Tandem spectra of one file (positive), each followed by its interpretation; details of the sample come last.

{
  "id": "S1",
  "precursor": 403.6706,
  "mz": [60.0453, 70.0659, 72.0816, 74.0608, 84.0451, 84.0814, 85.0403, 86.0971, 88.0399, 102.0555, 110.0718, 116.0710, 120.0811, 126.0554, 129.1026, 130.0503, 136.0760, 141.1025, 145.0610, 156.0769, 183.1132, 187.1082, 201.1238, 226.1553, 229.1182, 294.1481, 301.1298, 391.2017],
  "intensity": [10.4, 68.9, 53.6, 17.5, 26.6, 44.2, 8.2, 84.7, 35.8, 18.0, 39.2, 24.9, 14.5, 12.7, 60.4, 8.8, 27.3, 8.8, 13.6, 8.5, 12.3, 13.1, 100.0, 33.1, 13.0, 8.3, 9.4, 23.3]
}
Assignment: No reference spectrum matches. Formula: undetermined. Fragments with one fitting formula: 156.0769 C6H10N3O2+, 145.0610 C5H9N2O3+, 130.0503 C5H8NO3+, 120.0811 C8H10N+, 116.0710 C5H10NO2+, 110.0718 C5H8N3+, 102.0555 C4H8NO2+, 88.0399 C3H6NO2+, 86.0971 C5H12N+, 85.0403 C3H5N2O+, 84.0814 C5H10N+, 84.0451 C4H6NO+, 74.0608 C3H8NO+, 72.0816 C4H10N+, 70.0659 C4H8N+, 60.0453 C2H6NO+. Possible markers: 110.0718 (histidine immonium), 86.0971 (leucine or isoleucine immonium), 84.0814 (lysine or pipecolate immonium). Eluted at 448 s.

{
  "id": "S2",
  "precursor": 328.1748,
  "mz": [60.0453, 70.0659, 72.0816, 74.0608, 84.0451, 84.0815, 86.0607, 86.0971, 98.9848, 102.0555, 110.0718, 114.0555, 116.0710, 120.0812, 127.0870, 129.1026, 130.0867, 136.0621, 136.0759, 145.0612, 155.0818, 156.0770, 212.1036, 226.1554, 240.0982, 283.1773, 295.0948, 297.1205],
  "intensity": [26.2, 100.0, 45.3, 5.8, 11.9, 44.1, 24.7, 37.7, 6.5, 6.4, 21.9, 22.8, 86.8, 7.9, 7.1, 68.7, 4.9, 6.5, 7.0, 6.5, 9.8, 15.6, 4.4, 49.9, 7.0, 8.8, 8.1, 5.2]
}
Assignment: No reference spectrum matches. Formula: undetermined. Fragments with one fitting formula: 156.0770 C6H10N3O2+, 120.0812 C8H10N+, 116.0710 C5H10NO2+, 114.0555 C5H8NO2+, 110.0718 C5H8N3+, 102.0555 C4H8NO2+, 86.0971 C5H12N+, 86.0607 C4H8NO+, 84.0815 C5H10N+, 84.0451 C4H6NO+, 74.0608 C3H8NO+, 72.0816 C4H10N+, 70.0659 C4H8N+, 60.0453 C2H6NO+. Possible markers: 110.0718 (histidine immonium), 86.0971 (leucine or isoleucine immonium), 84.0815 (lysine or pipecolate immonium). Eluted at 449 s.

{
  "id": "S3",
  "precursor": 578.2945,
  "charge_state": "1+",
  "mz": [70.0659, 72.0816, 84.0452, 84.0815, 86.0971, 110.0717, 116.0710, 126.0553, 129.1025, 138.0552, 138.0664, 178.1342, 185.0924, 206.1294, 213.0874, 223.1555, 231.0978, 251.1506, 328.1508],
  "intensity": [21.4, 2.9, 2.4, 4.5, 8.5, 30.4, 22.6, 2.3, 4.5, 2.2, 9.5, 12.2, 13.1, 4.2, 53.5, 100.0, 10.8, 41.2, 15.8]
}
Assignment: Ion C26H40N7O8+, likely [M+H]+ of C26H39N7O8; structure open. Class: Polypeptides. Confidence 0.86. Eluted at 450 s.
Peak formulas, by exact mass: 70.0659 C4H8N+ | 84.0815 C5H10N+ | 86.0971 C5H12N+ | 110.0717 C5H8N3+ | 116.0710 C5H10NO2+ | 129.1025 C6H13N2O+ | 138.0664 C6H8N3O+ | 178.1342 C10H16N3+ | 185.0924 C8H13N2O3+ | 206.1294 C11H16N3O+ | 213.0874 C9H13N2O4+ | 231.0978 C9H15N2O5+ | 328.1508 C14H22N3O6+

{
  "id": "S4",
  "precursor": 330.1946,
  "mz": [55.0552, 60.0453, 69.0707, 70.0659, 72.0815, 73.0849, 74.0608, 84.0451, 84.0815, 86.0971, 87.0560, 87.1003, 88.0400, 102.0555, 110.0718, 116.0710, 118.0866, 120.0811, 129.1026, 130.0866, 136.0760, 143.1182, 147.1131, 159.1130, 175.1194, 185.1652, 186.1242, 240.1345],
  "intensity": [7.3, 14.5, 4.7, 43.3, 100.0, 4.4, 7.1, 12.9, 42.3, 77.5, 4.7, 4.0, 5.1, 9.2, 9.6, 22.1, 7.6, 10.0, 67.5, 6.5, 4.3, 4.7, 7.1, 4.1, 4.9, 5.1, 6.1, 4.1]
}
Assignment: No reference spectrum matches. Formula: undetermined. Fragments with one fitting formula: 147.1131 C6H15N2O2+, 120.0811 C8H10N+, 118.0866 C5H12NO2+, 116.0710 C5H10NO2+, 110.0718 C5H8N3+, 102.0555 C4H8NO2+, 88.0400 C3H6NO2+, 86.0971 C5H12N+, 84.0815 C5H10N+, 84.0451 C4H6NO+, 74.0608 C3H8NO+, 72.0815 C4H10N+, 70.0659 C4H8N+, 60.0453 C2H6NO+, 55.0552 C4H7+. Possible markers: 86.0971 (leucine or isoleucine immonium), 84.0815 (lysine or pipecolate immonium), 70.0659 (proline immonium). Eluted at 451 s.

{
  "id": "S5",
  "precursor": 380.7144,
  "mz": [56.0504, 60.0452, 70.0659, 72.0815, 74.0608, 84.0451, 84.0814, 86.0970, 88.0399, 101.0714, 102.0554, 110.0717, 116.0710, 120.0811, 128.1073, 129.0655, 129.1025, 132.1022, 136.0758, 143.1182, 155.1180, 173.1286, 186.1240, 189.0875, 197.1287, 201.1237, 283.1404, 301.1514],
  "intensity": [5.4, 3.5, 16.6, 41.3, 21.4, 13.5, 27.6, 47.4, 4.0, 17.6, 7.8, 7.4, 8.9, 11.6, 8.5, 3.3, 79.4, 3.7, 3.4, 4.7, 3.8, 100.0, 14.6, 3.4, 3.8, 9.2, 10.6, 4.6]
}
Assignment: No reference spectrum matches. Formula: undetermined. Fragments with one fitting formula: 120.0811 C8H10N+, 116.0710 C5H10NO2+, 110.0717 C5H8N3+, 102.0554 C4H8NO2+, 101.0714 C4H9N2O+, 86.0970 C5H12N+, 84.0814 C5H10N+, 84.0451 C4H6NO+, 74.0608 C3H8NO+, 72.0815 C4H10N+, 70.0659 C4H8N+, 56.0504 C3H6N+. Possible markers: 86.0970 (leucine or isoleucine immonium), 84.0814 (lysine or pipecolate immonium), 70.0659 (proline immonium). Eluted at 452 s.

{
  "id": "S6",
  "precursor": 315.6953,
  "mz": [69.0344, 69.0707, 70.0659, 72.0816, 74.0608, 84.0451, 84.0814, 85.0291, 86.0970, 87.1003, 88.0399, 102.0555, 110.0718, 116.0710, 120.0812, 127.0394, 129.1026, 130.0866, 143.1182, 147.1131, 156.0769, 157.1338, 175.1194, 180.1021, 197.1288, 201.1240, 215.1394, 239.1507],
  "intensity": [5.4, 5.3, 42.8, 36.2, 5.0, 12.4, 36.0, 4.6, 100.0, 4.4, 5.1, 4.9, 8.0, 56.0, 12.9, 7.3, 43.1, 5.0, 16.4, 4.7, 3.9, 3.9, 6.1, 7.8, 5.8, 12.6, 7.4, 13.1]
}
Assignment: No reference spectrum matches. Formula: undetermined. Fragments with one fitting formula: 110.0718 C5H8N3+, 88.0399 C3H6NO2+, 86.0970 C5H12N+, 84.0814 C5H10N+, 84.0451 C4H6NO+, 72.0816 C4H10N+, 70.0659 C4H8N+, 69.0707 C5H9+, 69.0344 C4H5O+. Possible markers: 86.0970 (leucine or isoleucine immonium), 84.0814 (lysine or pipecolate immonium), 70.0659 (proline immonium). Eluted at 453 s.

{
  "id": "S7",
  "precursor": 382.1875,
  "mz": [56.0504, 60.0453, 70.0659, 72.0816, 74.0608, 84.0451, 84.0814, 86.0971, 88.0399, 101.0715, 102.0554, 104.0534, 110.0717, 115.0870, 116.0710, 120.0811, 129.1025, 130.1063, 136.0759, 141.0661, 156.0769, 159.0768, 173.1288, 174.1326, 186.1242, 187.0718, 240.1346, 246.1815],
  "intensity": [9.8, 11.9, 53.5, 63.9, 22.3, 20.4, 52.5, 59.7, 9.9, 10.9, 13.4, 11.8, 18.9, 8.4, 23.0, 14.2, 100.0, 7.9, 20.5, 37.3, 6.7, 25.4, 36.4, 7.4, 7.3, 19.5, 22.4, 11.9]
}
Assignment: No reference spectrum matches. Formula candidates: C20H24N5O3+ 0.25. Fragments with one fitting formula: 159.0768 C6H11N2O3+, 156.0769 C6H10N3O2+, 141.0661 C6H9N2O2+, 120.0811 C8H10N+, 116.0710 C5H10NO2+, 115.0870 C5H11N2O+, 110.0717 C5H8N3+, 102.0554 C4H8NO2+, 101.0715 C4H9N2O+, 88.0399 C3H6NO2+, 86.0971 C5H12N+, 84.0814 C5H10N+, 84.0451 C4H6NO+, 74.0608 C3H8NO+, 72.0816 C4H10N+, 70.0659 C4H8N+, 60.0453 C2H6NO+, 56.0504 C3H6N+. Possible markers: 110.0717 (histidine immonium), 86.0971 (leucine or isoleucine immonium), 84.0814 (lysine or pipecolate immonium). Eluted at 454 s.

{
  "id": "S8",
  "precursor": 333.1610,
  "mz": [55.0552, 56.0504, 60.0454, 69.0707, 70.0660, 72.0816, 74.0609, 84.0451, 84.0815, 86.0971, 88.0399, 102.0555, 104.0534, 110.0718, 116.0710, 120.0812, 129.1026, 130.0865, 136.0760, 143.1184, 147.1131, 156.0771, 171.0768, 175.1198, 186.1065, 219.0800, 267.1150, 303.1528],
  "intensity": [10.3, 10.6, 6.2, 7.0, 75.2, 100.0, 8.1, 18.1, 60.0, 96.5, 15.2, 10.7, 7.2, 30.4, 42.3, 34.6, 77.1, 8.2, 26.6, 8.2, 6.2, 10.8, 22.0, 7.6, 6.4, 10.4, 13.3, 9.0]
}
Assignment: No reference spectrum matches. Formula: undetermined. Fragments with one fitting formula: 171.0768 C7H11N2O3+, 156.0771 C6H10N3O2+, 147.1131 C6H15N2O2+, 120.0812 C8H10N+, 116.0710 C5H10NO2+, 110.0718 C5H8N3+, 102.0555 C4H8NO2+, 88.0399 C3H6NO2+, 86.0971 C5H12N+, 84.0815 C5H10N+, 84.0451 C4H6NO+, 74.0609 C3H8NO+, 72.0816 C4H10N+, 70.0660 C4H8N+, 69.0707 C5H9+, 60.0454 C2H6NO+, 56.0504 C3H6N+, 55.0552 C4H7+. Possible markers: 120.0812 (phenylalanine immonium), 110.0718 (histidine immonium), 86.0971 (leucine or isoleucine immonium). Eluted at 455 s.

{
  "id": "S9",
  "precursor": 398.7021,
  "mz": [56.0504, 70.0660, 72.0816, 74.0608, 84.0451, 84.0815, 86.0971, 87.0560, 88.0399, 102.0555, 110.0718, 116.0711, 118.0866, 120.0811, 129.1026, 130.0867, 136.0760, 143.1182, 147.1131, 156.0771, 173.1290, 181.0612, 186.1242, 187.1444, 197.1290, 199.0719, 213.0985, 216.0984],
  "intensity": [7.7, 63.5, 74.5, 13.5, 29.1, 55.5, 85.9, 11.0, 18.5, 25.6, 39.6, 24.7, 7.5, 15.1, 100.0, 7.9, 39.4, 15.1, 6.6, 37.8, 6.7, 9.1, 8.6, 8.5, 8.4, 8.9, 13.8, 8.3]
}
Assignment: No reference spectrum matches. Formula: undetermined. Fragments with one fitting formula: 156.0771 C6H10N3O2+, 147.1131 C6H15N2O2+, 120.0811 C8H10N+, 118.0866 C5H12NO2+, 116.0711 C5H10NO2+, 110.0718 C5H8N3+, 102.0555 C4H8NO2+, 88.0399 C3H6NO2+, 87.0560 C3H7N2O+, 86.0971 C5H12N+, 84.0815 C5H10N+, 84.0451 C4H6NO+, 74.0608 C3H8NO+, 72.0816 C4H10N+, 70.0660 C4H8N+, 56.0504 C3H6N+. Possible markers: 120.0811 (phenylalanine immonium), 110.0718 (histidine immonium), 86.0971 (leucine or isoleucine immonium). Eluted at 456 s.

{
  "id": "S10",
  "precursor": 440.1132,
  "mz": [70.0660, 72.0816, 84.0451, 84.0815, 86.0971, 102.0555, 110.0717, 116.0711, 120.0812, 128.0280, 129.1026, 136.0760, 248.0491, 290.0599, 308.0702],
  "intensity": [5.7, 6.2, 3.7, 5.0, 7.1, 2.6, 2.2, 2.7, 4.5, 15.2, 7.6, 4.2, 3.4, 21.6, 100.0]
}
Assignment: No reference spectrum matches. Formula candidates: C18H22N3O8S+ 0.51. If right, neutral C18H21N3O8S, [M+H]+. If C18H22N3O8S+: peaks explained: 308.0702 C13H14N3O4S+, 290.0599 C13H12N3O3S+, 136.0760 C8H10NO+, 129.1026 C6H13N2O+, 128.0280 C4H6N3S+, 120.0812 C8H10N+, 86.0971 C5H12N+, 84.0815 C5H10N+, 72.0816 C4H10N+, 70.0660 C4H8N+. Mass differences fit C5H8O4 to 308.0702. Eluted at 456 s.

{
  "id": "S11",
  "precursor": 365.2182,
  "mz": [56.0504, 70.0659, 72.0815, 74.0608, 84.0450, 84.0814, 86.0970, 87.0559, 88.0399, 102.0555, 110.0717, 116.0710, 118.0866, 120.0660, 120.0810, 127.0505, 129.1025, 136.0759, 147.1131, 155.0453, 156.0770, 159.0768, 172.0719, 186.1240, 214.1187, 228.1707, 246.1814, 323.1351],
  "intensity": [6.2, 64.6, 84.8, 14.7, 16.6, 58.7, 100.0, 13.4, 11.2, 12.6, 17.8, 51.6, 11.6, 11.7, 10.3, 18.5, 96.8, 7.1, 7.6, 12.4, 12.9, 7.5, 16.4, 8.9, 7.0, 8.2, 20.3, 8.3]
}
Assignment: Tentative composition C18H29N4O4+. This ion alone may not settle the call. Confidence 0.75. Eluted at 458 s.
Peak formulas, by exact mass: 56.0504 C3H6N+ | 70.0659 C4H8N+ | 72.0815 C4H10N+ | 74.0608 C3H8NO+ | 84.0450 C4H6NO+ | 84.0814 C5H10N+ | 86.0970 C5H12N+ | 87.0559 C3H7N2O+ | 88.0399 C3H6NO2+ | 102.0555 C4H8NO2+ | 110.0717 C5H8N3+ | 116.0710 C5H10NO2+ | 118.0866 C5H12NO2+ | 120.0660 C4H10NO3+ | 120.0810 C8H10N+ | 127.0505 C5H7N2O2+ | 129.1025 C6H13N2O+ | 136.0759 C8H10NO+ | 147.1131 C6H15N2O2+ | 155.0453 C6H7N2O3+ | 156.0770 C6H10N3O2+ | 159.0768 C6H11N2O3+ | 172.0719 C6H10N3O3+ | 186.1240 C8H16N3O2+ | 214.1187 C9H16N3O3+ | 228.1707 C11H22N3O2+ | 246.1814 C11H24N3O3+

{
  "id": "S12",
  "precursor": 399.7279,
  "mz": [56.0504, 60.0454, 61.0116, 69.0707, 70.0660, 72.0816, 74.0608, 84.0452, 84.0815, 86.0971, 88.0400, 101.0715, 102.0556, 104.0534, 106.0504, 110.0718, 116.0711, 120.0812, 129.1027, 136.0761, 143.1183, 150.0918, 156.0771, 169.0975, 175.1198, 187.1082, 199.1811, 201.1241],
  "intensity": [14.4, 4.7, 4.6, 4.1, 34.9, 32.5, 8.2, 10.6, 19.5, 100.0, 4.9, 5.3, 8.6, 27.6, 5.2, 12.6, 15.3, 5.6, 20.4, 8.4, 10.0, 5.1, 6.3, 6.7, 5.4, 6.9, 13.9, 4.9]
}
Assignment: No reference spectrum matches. Formula: undetermined. Fragments with one fitting formula: 156.0771 C6H10N3O2+, 120.0812 C8H10N+, 116.0711 C5H10NO2+, 106.0504 C3H8NO3+, 102.0556 C4H8NO2+, 101.0715 C4H9N2O+, 86.0971 C5H12N+, 84.0815 C5H10N+, 84.0452 C4H6NO+, 74.0608 C3H8NO+, 72.0816 C4H10N+, 70.0660 C4H8N+, 56.0504 C3H6N+. Possible markers: 86.0971 (leucine or isoleucine immonium), 84.0815 (lysine or pipecolate immonium), 70.0660 (proline immonium). Eluted at 459 s.

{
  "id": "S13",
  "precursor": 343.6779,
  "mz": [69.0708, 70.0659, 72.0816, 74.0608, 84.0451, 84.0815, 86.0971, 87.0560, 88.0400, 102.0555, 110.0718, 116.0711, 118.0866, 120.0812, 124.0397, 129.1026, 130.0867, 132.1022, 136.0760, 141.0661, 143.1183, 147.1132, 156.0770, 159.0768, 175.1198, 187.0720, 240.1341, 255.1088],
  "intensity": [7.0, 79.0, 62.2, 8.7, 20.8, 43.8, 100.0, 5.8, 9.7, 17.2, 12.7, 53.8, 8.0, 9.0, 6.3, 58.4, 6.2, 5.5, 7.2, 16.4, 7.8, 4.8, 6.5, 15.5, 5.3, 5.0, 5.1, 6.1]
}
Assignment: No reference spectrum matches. Formula: undetermined. Fragments with one fitting formula: 141.0661 C6H9N2O2+, 120.0812 C8H10N+, 118.0866 C5H12NO2+, 116.0711 C5H10NO2+, 110.0718 C5H8N3+, 102.0555 C4H8NO2+, 88.0400 C3H6NO2+, 87.0560 C3H7N2O+, 86.0971 C5H12N+, 84.0815 C5H10N+, 84.0451 C4H6NO+, 74.0608 C3H8NO+, 72.0816 C4H10N+, 70.0659 C4H8N+, 69.0708 C5H9+. Possible markers: 86.0971 (leucine or isoleucine immonium), 84.0815 (lysine or pipecolate immonium), 84.0451 (glutamate or glutamine fragment). Eluted at 459 s.

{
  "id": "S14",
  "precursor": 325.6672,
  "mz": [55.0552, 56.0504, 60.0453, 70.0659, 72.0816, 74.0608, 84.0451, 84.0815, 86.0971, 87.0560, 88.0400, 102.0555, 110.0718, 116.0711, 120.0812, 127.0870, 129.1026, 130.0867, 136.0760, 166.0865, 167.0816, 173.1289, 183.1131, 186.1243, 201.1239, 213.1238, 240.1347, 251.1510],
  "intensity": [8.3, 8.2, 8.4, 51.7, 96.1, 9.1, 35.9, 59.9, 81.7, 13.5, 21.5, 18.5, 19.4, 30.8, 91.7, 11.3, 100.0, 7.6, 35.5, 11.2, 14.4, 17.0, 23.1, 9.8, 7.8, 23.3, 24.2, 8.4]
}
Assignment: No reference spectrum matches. Formula: undetermined. Fragments with one fitting formula: 120.0812 C8H10N+, 116.0711 C5H10NO2+, 110.0718 C5H8N3+, 102.0555 C4H8NO2+, 88.0400 C3H6NO2+, 87.0560 C3H7N2O+, 86.0971 C5H12N+, 84.0815 C5H10N+, 84.0451 C4H6NO+, 74.0608 C3H8NO+, 72.0816 C4H10N+, 70.0659 C4H8N+, 60.0453 C2H6NO+, 56.0504 C3H6N+, 55.0552 C4H7+. Possible markers: 120.0812 (phenylalanine immonium), 110.0718 (histidine immonium), 86.0971 (leucine or isoleucine immonium). Eluted at 460 s.

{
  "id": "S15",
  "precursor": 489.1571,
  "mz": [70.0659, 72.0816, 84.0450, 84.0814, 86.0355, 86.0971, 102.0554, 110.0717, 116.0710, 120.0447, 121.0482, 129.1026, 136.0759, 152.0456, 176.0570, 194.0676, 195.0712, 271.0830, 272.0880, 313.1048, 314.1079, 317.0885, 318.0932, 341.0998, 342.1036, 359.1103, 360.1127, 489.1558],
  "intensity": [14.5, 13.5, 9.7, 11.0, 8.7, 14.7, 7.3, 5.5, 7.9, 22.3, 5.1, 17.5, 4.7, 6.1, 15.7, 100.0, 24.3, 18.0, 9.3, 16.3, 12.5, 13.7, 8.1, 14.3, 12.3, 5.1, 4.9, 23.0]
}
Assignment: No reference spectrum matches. Formula: undetermined. Fragments with one fitting formula: 152.0456 C6H6N3O2+, 116.0710 C5H10NO2+, 110.0717 C5H8N3+, 102.0554 C4H8NO2+, 86.0971 C5H12N+, 84.0814 C5H10N+, 84.0450 C4H6NO+, 72.0816 C4H10N+, 70.0659 C4H8N+. Eluted at 460 s.

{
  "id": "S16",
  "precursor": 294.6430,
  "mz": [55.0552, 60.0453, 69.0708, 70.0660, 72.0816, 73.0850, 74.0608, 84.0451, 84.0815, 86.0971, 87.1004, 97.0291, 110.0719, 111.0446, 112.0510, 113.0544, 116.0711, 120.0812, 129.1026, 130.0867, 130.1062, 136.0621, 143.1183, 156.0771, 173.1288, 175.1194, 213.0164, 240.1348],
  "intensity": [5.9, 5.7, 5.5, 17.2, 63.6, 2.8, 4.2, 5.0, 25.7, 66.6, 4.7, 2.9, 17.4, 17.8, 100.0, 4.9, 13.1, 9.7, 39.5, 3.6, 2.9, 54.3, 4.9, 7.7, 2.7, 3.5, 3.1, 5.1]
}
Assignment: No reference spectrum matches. Formula: undetermined. Fragments with one fitting formula: 86.0971 C5H12N+, 84.0815 C5H10N+, 72.0816 C4H10N+, 70.0660 C4H8N+, 69.0708 C5H9+, 60.0453 C2H6NO+, 55.0552 C4H7+. Possible markers: 86.0971 (leucine or isoleucine immonium), 84.0815 (lysine or pipecolate immonium), 70.0660 (proline immonium). Eluted at 461 s.

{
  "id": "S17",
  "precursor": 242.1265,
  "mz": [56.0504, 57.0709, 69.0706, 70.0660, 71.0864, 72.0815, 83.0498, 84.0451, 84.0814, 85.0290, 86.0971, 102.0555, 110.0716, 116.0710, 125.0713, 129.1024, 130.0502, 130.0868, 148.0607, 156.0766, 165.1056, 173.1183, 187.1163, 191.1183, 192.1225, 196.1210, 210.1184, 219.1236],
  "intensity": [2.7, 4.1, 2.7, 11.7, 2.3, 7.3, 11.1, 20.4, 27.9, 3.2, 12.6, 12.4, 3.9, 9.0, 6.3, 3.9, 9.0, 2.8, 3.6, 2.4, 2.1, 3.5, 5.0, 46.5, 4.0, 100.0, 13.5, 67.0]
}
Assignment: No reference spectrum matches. Formula: undetermined. Mass differences fit CH2O2 to 196.1210. Fragments with one fitting formula: 86.0971 C5H12N+, 84.0814 C5H10N+, 84.0451 C4H6NO+, 83.0498 C5H7O+, 72.0815 C4H10N+, 70.0660 C4H8N+. Possible markers: 84.0814 (lysine or pipecolate immonium), 84.0451 (glutamate or glutamine fragment). Eluted at 462 s.

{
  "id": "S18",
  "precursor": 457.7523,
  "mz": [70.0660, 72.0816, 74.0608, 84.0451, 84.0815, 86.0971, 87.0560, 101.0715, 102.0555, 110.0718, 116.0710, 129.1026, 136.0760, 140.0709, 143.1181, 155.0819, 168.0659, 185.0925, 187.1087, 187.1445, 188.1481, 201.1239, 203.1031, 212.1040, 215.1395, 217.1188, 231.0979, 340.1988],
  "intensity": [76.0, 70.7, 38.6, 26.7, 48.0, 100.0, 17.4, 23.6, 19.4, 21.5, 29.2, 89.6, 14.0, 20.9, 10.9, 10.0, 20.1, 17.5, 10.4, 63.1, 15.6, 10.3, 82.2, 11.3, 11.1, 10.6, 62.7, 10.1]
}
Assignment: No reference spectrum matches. Formula: undetermined. Fragments with one fitting formula: 116.0710 C5H10NO2+, 110.0718 C5H8N3+, 102.0555 C4H8NO2+, 101.0715 C4H9N2O+, 87.0560 C3H7N2O+, 86.0971 C5H12N+, 84.0815 C5H10N+, 84.0451 C4H6NO+, 74.0608 C3H8NO+, 72.0816 C4H10N+, 70.0660 C4H8N+. Possible markers: 110.0718 (histidine immonium), 86.0971 (leucine or isoleucine immonium), 84.0815 (lysine or pipecolate immonium). Eluted at 463 s.

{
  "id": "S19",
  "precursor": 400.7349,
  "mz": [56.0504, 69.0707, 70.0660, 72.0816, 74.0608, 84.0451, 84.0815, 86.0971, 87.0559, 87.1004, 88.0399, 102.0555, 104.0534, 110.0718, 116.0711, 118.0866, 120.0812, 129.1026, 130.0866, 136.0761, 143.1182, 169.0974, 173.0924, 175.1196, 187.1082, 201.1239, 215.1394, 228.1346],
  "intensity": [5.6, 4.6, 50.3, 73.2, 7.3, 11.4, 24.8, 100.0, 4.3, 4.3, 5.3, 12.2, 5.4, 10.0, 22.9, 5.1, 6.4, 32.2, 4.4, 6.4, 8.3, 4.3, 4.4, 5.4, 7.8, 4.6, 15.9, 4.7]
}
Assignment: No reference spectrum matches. Formula: undetermined. Fragments with one fitting formula: 120.0812 C8H10N+, 118.0866 C5H12NO2+, 116.0711 C5H10NO2+, 110.0718 C5H8N3+, 102.0555 C4H8NO2+, 88.0399 C3H6NO2+, 86.0971 C5H12N+, 84.0815 C5H10N+, 84.0451 C4H6NO+, 74.0608 C3H8NO+, 72.0816 C4H10N+, 70.0660 C4H8N+, 56.0504 C3H6N+. Possible markers: 86.0971 (leucine or isoleucine immonium), 84.0815 (lysine or pipecolate immonium), 70.0660 (proline immonium). Eluted at 463 s.

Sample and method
Organism or sample type: Mus musculus
Acquired on: Q-Exactive
Study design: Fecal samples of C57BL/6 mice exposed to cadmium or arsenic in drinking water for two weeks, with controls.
Material: feces
Strain: C57BL/6
Medium: drinking water
Method: nanoLC Q-Exactive positive DDA
Time: 2 weeks exposure
Project: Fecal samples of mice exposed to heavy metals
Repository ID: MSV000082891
